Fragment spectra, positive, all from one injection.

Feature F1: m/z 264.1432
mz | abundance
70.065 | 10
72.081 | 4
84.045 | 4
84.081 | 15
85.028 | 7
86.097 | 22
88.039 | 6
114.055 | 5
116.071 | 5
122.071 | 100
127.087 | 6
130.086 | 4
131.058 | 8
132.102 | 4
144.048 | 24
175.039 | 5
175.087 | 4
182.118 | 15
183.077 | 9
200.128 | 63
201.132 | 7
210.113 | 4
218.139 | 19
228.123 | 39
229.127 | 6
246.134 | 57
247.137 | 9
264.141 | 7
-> Likely formula C11H21NO6 ([M+H]+, ion C11H22NO6+). Likely class: Carboxylic acids and derivatives. RT = 24 s.
Peak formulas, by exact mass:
  70.065: C4H8N+
  72.081: C4H10N+
  84.045: C4H6NO+
  84.081: C5H10N+
  85.028: C4H5O2+
  86.097: C5H12N+
  88.039: C3H6NO2+
  114.055: C5H8NO2+
  116.071: C5H10NO2+
  130.086: C6H12NO2+
  132.102: C6H14NO2+
  182.118: C10H16NO2+
  200.128: C10H18NO3+
  218.139: C10H20NO4+
  228.123: C11H18NO4+
  246.134: C11H20NO5+
Candidates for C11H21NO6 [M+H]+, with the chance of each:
  CC(C)CC(NCC(=O)C(O)C(O)CO)C(=O)O: 0.14
  none of these: 0.86

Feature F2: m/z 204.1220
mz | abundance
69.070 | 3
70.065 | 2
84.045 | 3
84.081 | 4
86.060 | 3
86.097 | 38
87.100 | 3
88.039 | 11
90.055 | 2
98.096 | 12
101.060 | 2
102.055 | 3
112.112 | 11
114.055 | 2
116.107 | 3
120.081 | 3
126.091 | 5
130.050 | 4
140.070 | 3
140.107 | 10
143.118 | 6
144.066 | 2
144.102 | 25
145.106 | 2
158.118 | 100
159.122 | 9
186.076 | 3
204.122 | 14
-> Ion formula probably C9H18NO4+. Likely class: Carboxylic acids and derivatives. A better scan would help confirm this. RT = 25 s.
Peak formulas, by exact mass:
  86.097: C5H12N+
  88.039: C3H6NO2+
  98.096: C6H12N+
  112.112: C7H14N+
  126.091: C7H12NO+
  140.107: C8H14NO+
  144.102: C7H14NO2+
  158.118: C8H16NO2+
  204.122: C9H18NO4+ precursor

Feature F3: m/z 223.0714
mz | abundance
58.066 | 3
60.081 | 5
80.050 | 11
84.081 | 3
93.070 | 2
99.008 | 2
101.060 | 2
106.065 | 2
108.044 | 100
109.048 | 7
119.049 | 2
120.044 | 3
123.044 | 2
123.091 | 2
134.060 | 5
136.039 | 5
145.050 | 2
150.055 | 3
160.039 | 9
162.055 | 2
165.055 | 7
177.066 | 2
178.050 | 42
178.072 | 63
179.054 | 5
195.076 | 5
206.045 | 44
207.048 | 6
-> Likely formula C10H10N2O4 ([M+H]+, ion C10H11N2O4+). RT = 26 s.
Peak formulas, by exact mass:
  80.050: C5H6N+
  108.044: C6H6NO+
  134.060: C8H8NO+
  136.039: C7H6NO2+
  160.039: C9H6NO2+
  165.055: C9H9O3+
  178.050: C9H8NO3+
  195.076: C9H11N2O3+
  206.045: C10H8NO4+

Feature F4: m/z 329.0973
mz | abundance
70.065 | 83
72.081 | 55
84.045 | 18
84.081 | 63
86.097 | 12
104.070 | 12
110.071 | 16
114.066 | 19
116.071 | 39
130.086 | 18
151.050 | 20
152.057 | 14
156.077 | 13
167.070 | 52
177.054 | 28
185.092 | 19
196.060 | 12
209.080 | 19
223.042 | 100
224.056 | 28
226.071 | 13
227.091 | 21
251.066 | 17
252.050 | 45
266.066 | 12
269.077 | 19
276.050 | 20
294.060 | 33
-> Precursor loses H2O + NH3 to 294.060, C2H4O2 to 269.077. Low-mass fragments fit 156.077 C6H10N3O2+, 116.071 C5H10NO2+, 104.070 C4H10NO2+, 86.097 C5H12N+, 84.081 C5H10N+, 84.045 C4H6NO+, 72.081 C4H10N+, 70.065 C4H8N+. Formula: undetermined. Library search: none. RT = 25 s

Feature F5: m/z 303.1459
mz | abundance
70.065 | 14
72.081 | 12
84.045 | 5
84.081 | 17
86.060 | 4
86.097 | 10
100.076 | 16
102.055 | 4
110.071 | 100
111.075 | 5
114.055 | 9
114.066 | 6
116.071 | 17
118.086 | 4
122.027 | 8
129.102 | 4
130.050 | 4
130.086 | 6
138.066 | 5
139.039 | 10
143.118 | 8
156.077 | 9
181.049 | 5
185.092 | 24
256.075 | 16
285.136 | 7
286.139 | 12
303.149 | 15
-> Ion formula probably C15H19N4O3+. A better scan would help confirm this. RT = 27 s.
Peak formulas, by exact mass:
  70.065: C4H8N+
  72.081: C4H10N+
  84.045: C4H6NO+
  84.081: C5H10N+
  86.097: C5H12N+
  100.076: C5H10NO+
  102.055: C4H8NO2+
  110.071: C5H8N3+
  114.055: C5H8NO2+
  114.066: C4H8N3O+
  116.071: C5H10NO2+
  118.086: C5H12NO2+
  129.102: C6H13N2O+
  130.050: C5H8NO3+
  130.086: C6H12NO2+
  138.066: C6H8N3O+
  139.039: C7H7O3+
  143.118: C7H15N2O+
  156.077: C6H10N3O2+
  185.092: C8H13N2O3+
  285.136: C15H17N4O2+

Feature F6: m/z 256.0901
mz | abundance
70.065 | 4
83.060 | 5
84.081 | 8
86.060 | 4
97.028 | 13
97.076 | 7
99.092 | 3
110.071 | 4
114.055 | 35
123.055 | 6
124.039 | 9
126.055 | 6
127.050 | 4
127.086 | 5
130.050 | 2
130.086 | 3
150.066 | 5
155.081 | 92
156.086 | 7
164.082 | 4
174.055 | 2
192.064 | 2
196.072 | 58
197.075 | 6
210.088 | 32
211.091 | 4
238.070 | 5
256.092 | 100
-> Ion formula probably C10H14N3O5+. RT = 22 s.
Peak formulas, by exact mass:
  70.065: C4H8N+
  83.060: C4H7N2+
  84.081: C5H10N+
  86.060: C4H8NO+
  97.028: C5H5O2+
  97.076: C5H9N2+
  110.071: C5H8N3+
  114.055: C5H8NO2+
  123.055: C6H7N2O+
  124.039: C6H6NO2+
  126.055: C6H8NO2+
  127.050: C5H7N2O2+
  127.086: C6H11N2O+
  150.066: C7H8N3O+
  155.081: C7H11N2O2+
  164.082: C8H10N3O+
  196.072: C8H10N3O3+
  210.088: C9H12N3O3+
  256.092: C10H14N3O5+ precursor

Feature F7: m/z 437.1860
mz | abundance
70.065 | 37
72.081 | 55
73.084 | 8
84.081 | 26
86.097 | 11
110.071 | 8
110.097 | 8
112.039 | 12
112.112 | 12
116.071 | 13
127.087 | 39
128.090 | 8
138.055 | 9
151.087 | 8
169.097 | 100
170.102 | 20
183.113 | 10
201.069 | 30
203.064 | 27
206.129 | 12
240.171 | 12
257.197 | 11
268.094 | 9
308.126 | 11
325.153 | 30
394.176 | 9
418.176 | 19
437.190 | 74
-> Low-mass fragments fit 116.071 C5H10NO2+, 112.112 C7H14N+, 112.039 C5H6NO2+, 110.097 C7H12N+, 86.097 C5H12N+, 84.081 C5H10N+, 72.081 C4H10N+, 70.065 C4H8N+. Formula: undetermined. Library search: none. RT = 27 s

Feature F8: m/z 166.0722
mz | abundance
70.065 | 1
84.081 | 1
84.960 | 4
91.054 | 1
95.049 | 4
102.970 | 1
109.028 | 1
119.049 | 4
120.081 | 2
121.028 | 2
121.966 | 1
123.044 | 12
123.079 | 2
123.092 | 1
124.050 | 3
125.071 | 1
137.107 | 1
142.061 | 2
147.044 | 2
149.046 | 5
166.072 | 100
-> Ion formula probably C6H8N5O+. RT = 22 s

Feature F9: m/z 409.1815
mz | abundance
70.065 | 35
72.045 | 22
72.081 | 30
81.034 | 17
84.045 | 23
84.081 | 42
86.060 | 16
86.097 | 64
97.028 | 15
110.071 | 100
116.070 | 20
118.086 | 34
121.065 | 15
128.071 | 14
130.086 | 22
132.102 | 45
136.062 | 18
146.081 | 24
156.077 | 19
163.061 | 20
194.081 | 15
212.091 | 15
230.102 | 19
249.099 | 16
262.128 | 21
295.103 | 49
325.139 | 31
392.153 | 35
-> Likely formula C16H28N2O10 ([M+H]+, ion C16H29N2O10+). Likely class: Carboxylic acids and derivatives. A better scan would help confirm this. RT = 23 s.
Peak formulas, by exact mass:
  70.065: C4H8N+
  72.045: C3H6NO+
  72.081: C4H10N+
  81.034: C5H5O+
  84.045: C4H6NO+
  84.081: C5H10N+
  86.060: C4H8NO+
  86.097: C5H12N+
  97.028: C5H5O2+
  116.070: C5H10NO2+
  118.086: C5H12NO2+
  121.065: C8H9O+
  128.071: C6H10NO2+
  130.086: C6H12NO2+
  132.102: C6H14NO2+
  146.081: C6H12NO3+
  194.081: C10H12NO3+
  212.091: C10H14NO4+
  230.102: C10H16NO5+
  249.099: C13H15NO4+•
  262.128: C11H20NO6+
  295.103: C11H19O9+
  325.139: C15H21N2O6+

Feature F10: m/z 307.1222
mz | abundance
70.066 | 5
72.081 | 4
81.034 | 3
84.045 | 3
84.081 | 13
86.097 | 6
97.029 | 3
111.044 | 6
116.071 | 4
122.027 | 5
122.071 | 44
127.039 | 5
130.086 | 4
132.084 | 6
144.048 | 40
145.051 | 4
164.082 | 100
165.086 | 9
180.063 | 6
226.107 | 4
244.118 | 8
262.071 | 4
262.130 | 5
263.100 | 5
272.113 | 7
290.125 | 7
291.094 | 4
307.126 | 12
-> Likely formula C14H19N4O2S ([M]+, ion C14H19N4O2S+). RT = 26 s.
Peak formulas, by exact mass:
  70.066: C4H8N+
  84.081: C5H10N+
  86.097: C5H12N+
  111.044: C6H7O2+
  122.027: C3H8NO2S+
  122.071: C6H8N3+
  130.086: C6H12NO2+
  132.084: C6H14NS+
  144.048: C6H10NOS+
  164.082: C8H10N3O+
  307.126: C14H19N4O2S+ precursor
Candidates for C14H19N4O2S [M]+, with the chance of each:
  CC(=O)Nc1nc(C)ncc1C[n+]1csc(CCO)c1C (in silico): 0.16
  CC(=O)OCCc1sc[n+](Cc2cnc(C)nc2N)c1C: 0.08
  CC(=O)Nc1ccc(C[n+]2csc(CCO)c2C)c(N)n1: 0.05
  none of these: 0.71

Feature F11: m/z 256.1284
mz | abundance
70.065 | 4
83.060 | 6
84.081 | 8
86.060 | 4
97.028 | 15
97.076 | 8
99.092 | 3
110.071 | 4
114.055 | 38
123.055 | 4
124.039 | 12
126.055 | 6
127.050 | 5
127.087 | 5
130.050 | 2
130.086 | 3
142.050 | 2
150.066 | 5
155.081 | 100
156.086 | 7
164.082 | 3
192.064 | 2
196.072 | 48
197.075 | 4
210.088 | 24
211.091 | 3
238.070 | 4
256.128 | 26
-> Ion formula C11H18N3O4+; adduct and structure open. Likely class: Carboxylic acids and derivatives. A better scan would help confirm this. RT = 21 s.
Peak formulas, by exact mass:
  70.065: C4H8N+
  83.060: C4H7N2+
  84.081: C5H10N+
  86.060: C4H8NO+
  97.028: C5H5O2+
  97.076: C5H9N2+
  114.055: C5H8NO2+
  123.055: C6H7N2O+
  124.039: C6H6NO2+
  126.055: C6H8NO2+
  127.050: C5H7N2O2+
  127.087: C6H11N2O+
  150.066: C7H8N3O+
  155.081: C7H11N2O2+
  196.072: C8H10N3O3+
  210.088: C9H12N3O3+
  256.128: C11H18N3O4+ precursor

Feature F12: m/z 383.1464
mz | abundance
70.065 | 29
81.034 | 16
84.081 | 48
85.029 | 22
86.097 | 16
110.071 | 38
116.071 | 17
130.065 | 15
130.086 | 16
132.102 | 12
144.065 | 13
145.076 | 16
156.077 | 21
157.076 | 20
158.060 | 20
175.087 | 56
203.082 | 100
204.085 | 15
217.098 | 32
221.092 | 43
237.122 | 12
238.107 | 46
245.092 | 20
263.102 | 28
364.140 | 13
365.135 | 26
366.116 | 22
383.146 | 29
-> Ion formula probably C17H23N2O8+. RT = 25 s.
Peak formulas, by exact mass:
  70.065: C4H8N+
  81.034: C5H5O+
  84.081: C5H10N+
  85.029: C4H5O2+
  86.097: C5H12N+
  116.071: C5H10NO2+
  130.065: C9H8N+
  130.086: C6H12NO2+
  132.102: C6H14NO2+
  144.065: C6H10NO3+
  145.076: C9H9N2+
  157.076: C10H9N2+
  158.060: C10H8NO+
  175.087: C10H11N2O+
  203.082: C11H11N2O2+
  217.098: C12H13N2O2+
  221.092: C11H13N2O3+
  237.122: C12H17N2O3+
  238.107: C12H16NO4+
  245.092: C13H13N2O3+
  263.102: C13H15N2O4+
  365.135: C17H21N2O7+
  383.146: C17H23N2O8+ precursor

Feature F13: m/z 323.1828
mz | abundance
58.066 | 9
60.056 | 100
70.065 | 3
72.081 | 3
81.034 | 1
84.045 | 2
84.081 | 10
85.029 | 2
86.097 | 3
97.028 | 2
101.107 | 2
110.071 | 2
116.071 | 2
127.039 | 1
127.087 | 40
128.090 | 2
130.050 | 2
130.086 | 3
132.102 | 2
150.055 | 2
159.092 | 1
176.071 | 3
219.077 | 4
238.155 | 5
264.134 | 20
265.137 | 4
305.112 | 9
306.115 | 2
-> Ion formula probably C14H23N6O3+. RT = 23 s.
Peak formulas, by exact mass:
  58.066: C3H8N+
  84.081: C5H10N+
  127.087: C6H11N2O+
  238.155: C12H20N3O2+
  264.134: C13H18N3O3+

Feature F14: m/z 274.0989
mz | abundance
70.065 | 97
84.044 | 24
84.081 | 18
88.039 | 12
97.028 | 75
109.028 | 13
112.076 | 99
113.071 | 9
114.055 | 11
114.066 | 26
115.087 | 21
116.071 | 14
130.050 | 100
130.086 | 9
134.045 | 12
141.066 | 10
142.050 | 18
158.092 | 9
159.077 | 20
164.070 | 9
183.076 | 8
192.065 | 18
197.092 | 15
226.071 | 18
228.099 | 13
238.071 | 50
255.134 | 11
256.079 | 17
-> Low-mass fragments fit 159.077 C6H11N2O3+, 130.050 C5H8NO3+, 116.071 C5H10NO2+, 114.055 C5H8NO2+, 113.071 C5H9N2O+, 84.081 C5H10N+, 84.044 C4H6NO+, 70.065 C4H8N+. Formula: undetermined. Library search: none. RT = 24 s

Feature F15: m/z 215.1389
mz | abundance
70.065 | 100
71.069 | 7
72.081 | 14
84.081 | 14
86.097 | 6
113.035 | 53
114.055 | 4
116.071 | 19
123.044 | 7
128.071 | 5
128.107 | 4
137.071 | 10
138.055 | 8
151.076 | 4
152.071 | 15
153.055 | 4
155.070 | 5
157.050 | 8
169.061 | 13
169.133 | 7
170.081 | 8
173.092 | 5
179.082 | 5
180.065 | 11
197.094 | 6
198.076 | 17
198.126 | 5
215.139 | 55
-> Tentatively H-Pro-Val-OH, CC(C)C(NC(=O)C1CCCN1)C(=O)O or a related isomer (C10H18N2O3, [M+H]+). Likely class: Carboxylic acids and derivatives. RT = 24 s.
Peak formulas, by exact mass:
  70.065: C4H8N+
  72.081: C4H10N+
  84.081: C5H10N+
  86.097: C5H12N+
  113.035: C4H5N2O2+
  114.055: C5H8NO2+
  116.071: C5H10NO2+
  123.044: C7H7O2+
  128.071: C6H10NO2+
  128.107: C7H14NO+
  137.071: C7H9N2O+
  138.055: C7H8NO2+
  151.076: C9H11O2+
  152.071: C8H10NO2+
  155.070: C8H11O3+
  169.133: C9H17N2O+
  170.081: C8H12NO3+
  173.092: C7H13N2O3+
  215.139: C10H19N2O3+ precursor
Candidates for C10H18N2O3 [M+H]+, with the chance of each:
  H-Pro-Val-OH, CC(C)C(NC(=O)C1CCCN1)C(=O)O: 0.55
  none of these: 0.45

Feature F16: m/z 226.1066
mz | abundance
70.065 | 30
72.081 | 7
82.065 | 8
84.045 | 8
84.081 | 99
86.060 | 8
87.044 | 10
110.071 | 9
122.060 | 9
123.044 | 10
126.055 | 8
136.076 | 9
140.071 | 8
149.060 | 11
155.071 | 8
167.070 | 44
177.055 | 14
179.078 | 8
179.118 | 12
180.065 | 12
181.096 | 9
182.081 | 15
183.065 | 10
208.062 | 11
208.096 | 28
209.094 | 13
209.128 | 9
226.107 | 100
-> Likely formula C11H15NO4 ([M+H]+, ion C11H16NO4+). A better scan would help confirm this. RT = 25 s.
Peak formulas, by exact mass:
  70.065: C4H8N+
  72.081: C4H10N+
  82.065: C5H8N+
  84.045: C4H6NO+
  84.081: C5H10N+
  86.060: C4H8NO+
  87.044: C4H7O2+
  122.060: C7H8NO+
  123.044: C7H7O2+
  126.055: C6H8NO2+
  136.076: C8H10NO+
  140.071: C7H10NO2+
  149.060: C9H9O2+
  155.071: C8H11O3+
  167.070: C9H11O3+
  177.055: C10H9O3+
  180.065: C9H10NO3+
  182.081: C9H12NO3+
  183.065: C9H11O4+
  208.096: C11H14NO3+
  226.107: C11H16NO4+ precursor

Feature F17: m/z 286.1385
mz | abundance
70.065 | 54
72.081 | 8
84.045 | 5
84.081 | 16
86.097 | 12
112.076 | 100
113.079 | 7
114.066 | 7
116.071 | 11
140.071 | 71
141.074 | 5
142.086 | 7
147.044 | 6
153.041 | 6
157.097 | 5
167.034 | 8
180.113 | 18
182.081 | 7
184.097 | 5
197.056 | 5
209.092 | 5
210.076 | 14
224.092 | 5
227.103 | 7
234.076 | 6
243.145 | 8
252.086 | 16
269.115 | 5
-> Tentatively Glycyl-prolyl-hydroxyproline, NCC(=O)N1CCCC1C(=O)N1CC(O)CC1C(=O)O or a related isomer (C12H19N3O5, [M+H]+). A better scan would help confirm this. RT = 26 s.
Peak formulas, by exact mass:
  70.065: C4H8N+
  72.081: C4H10N+
  84.045: C4H6NO+
  84.081: C5H10N+
  86.097: C5H12N+
  112.076: C6H10NO+
  114.066: C4H8N3O+
  116.071: C5H10NO2+
  140.071: C7H10NO2+
  142.086: C7H12NO2+
  147.044: C9H7O2+
  157.097: C7H13N2O2+
  167.034: C8H7O4+
  180.113: C9H14N3O+
  182.081: C9H12NO3+
  184.097: C9H14NO3+
  197.056: C8H9N2O4+
  209.092: C10H13N2O3+
  210.076: C10H12NO4+
  224.092: C11H14NO4+
  227.103: C10H15N2O4+
  269.115: C12H17N2O5+
Candidates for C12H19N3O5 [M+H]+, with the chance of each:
  Glycyl-prolyl-hydroxyproline, NCC(=O)N1CCCC1C(=O)N1CC(O)CC1C(=O)O: 0.50
  none of these: 0.50

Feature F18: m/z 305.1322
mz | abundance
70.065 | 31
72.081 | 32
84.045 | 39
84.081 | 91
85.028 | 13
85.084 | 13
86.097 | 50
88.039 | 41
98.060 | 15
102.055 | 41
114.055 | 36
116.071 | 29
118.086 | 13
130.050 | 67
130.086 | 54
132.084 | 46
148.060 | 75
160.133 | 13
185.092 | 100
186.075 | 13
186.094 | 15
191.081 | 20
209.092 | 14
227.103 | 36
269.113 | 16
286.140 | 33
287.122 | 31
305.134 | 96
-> Ion formula probably C12H21N2O7+. RT = 22 s.
Peak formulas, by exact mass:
  70.065: C4H8N+
  72.081: C4H10N+
  84.045: C4H6NO+
  84.081: C5H10N+
  85.028: C4H5O2+
  86.097: C5H12N+
  88.039: C3H6NO2+
  98.060: C5H8NO+
  102.055: C4H8NO2+
  114.055: C5H8NO2+
  116.071: C5H10NO2+
  118.086: C5H12NO2+
  130.050: C5H8NO3+
  130.086: C6H12NO2+
  148.060: C5H10NO4+
  160.133: C8H18NO2+
  185.092: C8H13N2O3+
  186.075: C8H12NO4+
  191.081: C10H11N2O2+
  209.092: C10H13N2O3+
  227.103: C10H15N2O4+
  269.113: C12H17N2O5+
  305.134: C12H21N2O7+ precursor

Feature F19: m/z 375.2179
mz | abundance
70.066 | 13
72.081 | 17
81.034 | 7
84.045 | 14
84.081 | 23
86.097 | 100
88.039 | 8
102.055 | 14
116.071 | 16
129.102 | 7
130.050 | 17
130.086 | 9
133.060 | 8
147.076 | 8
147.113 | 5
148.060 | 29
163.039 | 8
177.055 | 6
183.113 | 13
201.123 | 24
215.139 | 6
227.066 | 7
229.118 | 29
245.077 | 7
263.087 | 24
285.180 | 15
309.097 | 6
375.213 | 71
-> Low-mass fragments fit 147.076 C5H11N2O3+, 130.050 C5H8NO3+, 116.071 C5H10NO2+, 102.055 C4H8NO2+, 88.039 C3H6NO2+, 86.097 C5H12N+, 84.081 C5H10N+, 84.045 C4H6NO+, 72.081 C4H10N+, 70.066 C4H8N+. Formula: undetermined. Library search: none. RT = 26 s

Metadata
Organism or sample type: Mus musculus
Acquired on: Q Exactive
Study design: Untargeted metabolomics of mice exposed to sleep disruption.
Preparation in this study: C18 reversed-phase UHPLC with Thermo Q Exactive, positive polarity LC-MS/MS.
This injection: strain: C57BL/6N; treatment: sleep disruption (group not specified); method: C18 reversed-phase UHPLC, positive mode, Q Exactive
Dataset: ONR MouseStudy
